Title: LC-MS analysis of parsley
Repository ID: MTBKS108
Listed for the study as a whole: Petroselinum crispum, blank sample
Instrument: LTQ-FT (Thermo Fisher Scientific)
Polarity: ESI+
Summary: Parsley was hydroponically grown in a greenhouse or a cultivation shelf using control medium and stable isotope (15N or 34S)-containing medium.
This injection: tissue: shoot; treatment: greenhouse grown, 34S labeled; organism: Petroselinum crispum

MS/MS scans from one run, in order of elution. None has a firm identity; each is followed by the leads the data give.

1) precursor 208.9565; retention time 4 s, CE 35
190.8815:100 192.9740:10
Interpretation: Reads as inorganic or metal-containing ion. Confidence 0.65.

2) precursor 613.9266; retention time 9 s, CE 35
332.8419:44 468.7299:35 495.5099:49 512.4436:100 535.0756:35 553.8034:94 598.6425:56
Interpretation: Reads as inorganic or metal-containing ion. Confidence 0.65. The spectrum may be mixed.

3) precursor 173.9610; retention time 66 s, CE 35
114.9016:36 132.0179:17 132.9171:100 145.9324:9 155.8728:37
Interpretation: Reads as inorganic or metal-containing ion. Confidence 0.65.

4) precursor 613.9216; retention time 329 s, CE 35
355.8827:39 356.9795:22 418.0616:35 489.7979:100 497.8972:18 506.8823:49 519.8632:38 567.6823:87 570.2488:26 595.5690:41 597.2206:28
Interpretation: Reads as inorganic or metal-containing ion. Confidence 0.65.

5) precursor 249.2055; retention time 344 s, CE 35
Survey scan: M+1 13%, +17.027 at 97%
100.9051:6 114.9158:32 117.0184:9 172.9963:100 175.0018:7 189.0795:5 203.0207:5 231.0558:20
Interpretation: Ion formula C13H29O4+; adduct and structure open. This scan alone may not settle the call. Some main peaks are unassigned, so the spectrum may be mixed.

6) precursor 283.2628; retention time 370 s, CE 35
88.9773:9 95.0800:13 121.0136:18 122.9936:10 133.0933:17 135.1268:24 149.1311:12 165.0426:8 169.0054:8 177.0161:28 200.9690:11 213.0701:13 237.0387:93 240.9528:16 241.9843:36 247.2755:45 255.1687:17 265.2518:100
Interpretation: Tentatively the lipid FA 18:1 (C18H34O2, [M+H]+). Some main peaks are unassigned, so the spectrum may be mixed.

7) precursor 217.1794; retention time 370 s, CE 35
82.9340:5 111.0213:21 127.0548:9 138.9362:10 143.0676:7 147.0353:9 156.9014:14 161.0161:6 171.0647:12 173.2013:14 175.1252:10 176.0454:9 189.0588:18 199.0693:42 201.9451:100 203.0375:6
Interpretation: Formula: undetermined. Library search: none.

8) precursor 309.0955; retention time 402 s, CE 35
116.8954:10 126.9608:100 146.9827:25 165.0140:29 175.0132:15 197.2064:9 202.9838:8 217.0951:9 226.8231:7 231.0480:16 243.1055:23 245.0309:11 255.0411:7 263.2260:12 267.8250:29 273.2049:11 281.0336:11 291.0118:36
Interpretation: Losses from the precursor: C6H6 to 231.0480. Formula: undetermined. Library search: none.

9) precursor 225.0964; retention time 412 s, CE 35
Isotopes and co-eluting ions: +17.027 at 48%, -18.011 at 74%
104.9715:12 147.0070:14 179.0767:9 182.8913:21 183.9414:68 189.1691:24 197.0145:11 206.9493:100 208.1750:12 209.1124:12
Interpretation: Best ion formula, uncertain: C8H17O7+. This ion alone may not settle the call. Some main peaks are unassigned, so the spectrum may be mixed.

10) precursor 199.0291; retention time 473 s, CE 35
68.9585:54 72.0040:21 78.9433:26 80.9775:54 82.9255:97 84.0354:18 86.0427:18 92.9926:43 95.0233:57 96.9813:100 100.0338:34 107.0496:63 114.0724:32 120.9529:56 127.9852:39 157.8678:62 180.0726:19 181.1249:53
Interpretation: Formula: undetermined. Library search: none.

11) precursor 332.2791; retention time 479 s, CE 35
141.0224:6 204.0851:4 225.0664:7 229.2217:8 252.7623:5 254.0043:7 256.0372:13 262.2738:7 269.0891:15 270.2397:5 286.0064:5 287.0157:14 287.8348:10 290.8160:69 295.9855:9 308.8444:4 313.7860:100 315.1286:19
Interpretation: Best ion formula, uncertain: C18H38NO4+. Some main peaks are unassigned, so the spectrum may be mixed.

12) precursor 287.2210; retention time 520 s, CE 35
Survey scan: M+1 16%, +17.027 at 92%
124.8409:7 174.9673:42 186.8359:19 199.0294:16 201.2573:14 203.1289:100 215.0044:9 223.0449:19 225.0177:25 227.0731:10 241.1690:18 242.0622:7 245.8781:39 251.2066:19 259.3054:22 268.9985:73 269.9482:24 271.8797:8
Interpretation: Best ion formula, uncertain: C16H31O4+. Some main peaks are unassigned, so the spectrum may be mixed.

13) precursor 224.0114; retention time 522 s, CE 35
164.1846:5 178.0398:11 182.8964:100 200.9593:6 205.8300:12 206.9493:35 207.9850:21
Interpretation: Reads as inorganic or metal-containing ion. Confidence 0.65. The spectrum may be mixed.

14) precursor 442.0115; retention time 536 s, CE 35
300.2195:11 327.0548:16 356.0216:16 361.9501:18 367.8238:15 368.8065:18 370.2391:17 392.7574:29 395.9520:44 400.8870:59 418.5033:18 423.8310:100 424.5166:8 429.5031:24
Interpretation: Reads as inorganic or metal-containing ion. Confidence 0.65.

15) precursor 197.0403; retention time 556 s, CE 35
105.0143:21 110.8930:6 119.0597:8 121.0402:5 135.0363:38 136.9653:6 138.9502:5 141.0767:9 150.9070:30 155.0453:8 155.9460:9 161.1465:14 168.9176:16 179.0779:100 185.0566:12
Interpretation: Formula: undetermined. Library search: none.

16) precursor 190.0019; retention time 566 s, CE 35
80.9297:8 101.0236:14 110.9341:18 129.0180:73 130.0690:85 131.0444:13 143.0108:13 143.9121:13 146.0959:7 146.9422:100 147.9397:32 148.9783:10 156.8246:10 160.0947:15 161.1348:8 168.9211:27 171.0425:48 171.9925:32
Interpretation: Losses from the precursor: H2O to 171.9925. Formula: undetermined. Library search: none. The spectrum may be mixed.

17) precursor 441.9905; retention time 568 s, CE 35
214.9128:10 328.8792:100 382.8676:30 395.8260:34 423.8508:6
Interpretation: Reads as inorganic or metal-containing ion. Confidence 0.65. The spectrum may be mixed.

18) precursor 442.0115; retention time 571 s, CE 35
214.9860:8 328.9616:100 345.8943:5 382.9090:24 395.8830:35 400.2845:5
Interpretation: Reads as inorganic or metal-containing ion. Confidence 0.65. The spectrum may be mixed.

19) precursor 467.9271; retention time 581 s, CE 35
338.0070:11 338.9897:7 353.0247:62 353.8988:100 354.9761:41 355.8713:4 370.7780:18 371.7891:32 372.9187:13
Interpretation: Reads as inorganic or metal-containing ion. Confidence 0.65.

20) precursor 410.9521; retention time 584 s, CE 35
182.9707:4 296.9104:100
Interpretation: Reads as inorganic or metal-containing ion. Confidence 0.65.

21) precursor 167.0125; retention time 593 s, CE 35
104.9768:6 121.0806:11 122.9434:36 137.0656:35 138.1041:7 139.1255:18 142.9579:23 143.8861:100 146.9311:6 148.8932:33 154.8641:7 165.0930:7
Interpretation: Reads as inorganic or metal-containing ion. Confidence 0.65.

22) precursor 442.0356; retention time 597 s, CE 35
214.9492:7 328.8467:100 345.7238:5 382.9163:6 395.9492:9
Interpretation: Reads as inorganic or metal-containing ion. Confidence 0.65.

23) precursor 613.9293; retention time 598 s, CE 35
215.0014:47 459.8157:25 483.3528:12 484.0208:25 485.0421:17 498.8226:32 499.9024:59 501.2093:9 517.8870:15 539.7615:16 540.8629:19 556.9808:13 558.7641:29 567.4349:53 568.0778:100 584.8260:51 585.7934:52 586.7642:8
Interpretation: Reads as inorganic or metal-containing ion. Confidence 0.65. The spectrum may be mixed.

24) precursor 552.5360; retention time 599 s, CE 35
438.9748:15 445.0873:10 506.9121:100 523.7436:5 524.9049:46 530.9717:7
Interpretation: Reads as inorganic or metal-containing ion. Confidence 0.65.

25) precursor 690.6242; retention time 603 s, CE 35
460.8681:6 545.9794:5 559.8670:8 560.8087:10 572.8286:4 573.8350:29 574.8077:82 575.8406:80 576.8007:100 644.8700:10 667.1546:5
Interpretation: Reads as inorganic or metal-containing ion. Confidence 0.65.
